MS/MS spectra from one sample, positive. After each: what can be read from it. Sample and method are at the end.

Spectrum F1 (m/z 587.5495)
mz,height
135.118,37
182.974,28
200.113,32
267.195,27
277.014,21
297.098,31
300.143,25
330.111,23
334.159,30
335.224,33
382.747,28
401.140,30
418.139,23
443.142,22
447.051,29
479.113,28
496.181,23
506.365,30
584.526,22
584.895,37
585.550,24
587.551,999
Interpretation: Ion formula C36H72N2NaO2+; adduct and structure open. This ion alone may not settle the call. Retention 5.5 min.

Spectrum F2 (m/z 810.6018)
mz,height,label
184.071,999,C5H15NO4P+
185.071,58,
751.532,76,C43H76O8P+ loss of C3H9N
752.526,52,C42H75NO8P+ loss of C4H10
810.605,266,C46H85NO8P+ (precursor)
Interpretation: C46H85NO8P+; most likely C46H84NO8P as [M+H]+. No structure assigned. Likely class: Glycerophospholipids. Confidence 0.74. Retention 5.9 min.

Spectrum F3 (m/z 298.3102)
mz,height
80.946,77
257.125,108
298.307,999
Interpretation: Best ion formula, uncertain: C19H40NO+. This scan alone may not settle the call. Retention 5.7 min.

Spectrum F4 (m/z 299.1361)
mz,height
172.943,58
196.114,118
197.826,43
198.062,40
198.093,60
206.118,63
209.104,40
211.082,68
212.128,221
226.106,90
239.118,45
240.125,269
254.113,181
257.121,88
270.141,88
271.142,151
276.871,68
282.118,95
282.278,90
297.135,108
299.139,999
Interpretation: Losses from the precursor: CO to 271.142, CH3NO to 254.113. No confident formula. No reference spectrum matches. Retention 5.8 min.

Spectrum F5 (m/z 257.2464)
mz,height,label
84.089,101,
85.103,110,
89.061,186,
97.102,214,C7H13+
103.076,217,C5H11O2+
107.084,49,C8H11+
109.102,150,C8H13+
117.089,327,C6H13O2+
135.116,89,C10H15+
188.171,101,
204.873,113,
215.031,58,
219.209,119,
229.077,107,
230.863,70,
257.248,999,C16H33O2+ (precursor)
Interpretation: C16H33O2+; most likely C16H32O2 as [M+H]+. No structure assigned. Likely class: Fatty Acyls. Confidence 0.89. Retention 5.5 min.
Possible structures for C16H32O2 [M+H]+ (probability): Methyl pentadecanoate, CCCCCCCCCCCCCCC(=O)OC: 0.32 | something else: 0.68

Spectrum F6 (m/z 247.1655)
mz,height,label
124.087,999,C6H10N3+
125.076,53,
148.091,162,
165.112,71,C8H13N4+ loss of C4H6N2
203.137,73,
204.929,62,
206.138,267,C10H16N5+ loss of C2H3N
228.229,51,
231.171,58,
236.888,58,
Interpretation: Best ion formula, uncertain: C12H19N6+. This scan alone may not settle the call. Confidence 0.90. Retention 5.7 min.

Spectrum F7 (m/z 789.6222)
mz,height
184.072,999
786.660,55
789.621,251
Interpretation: Best ion formula, uncertain: C44H87NO8P+. The selected precursor is its M+1 isotope peak. Confidence 0.54. Retention 5.7 min.

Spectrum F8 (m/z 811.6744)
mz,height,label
146.981,51,
184.072,999,C5H15NO4P+
185.072,63,
678.151,40,
752.521,47,
793.657,58,C47H90N2O5P+ loss of H2O
811.664,191,C47H92N2O6P+ (precursor)
Interpretation: Probably SM 42:3;O2, C47H91N2O6P, as [M+H]+. Confidence 0.74. Retention 5.8 min.

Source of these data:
Organism or sample type: Homo sapiens
MS platform: maXis
Project: DrugMetabolism
Repository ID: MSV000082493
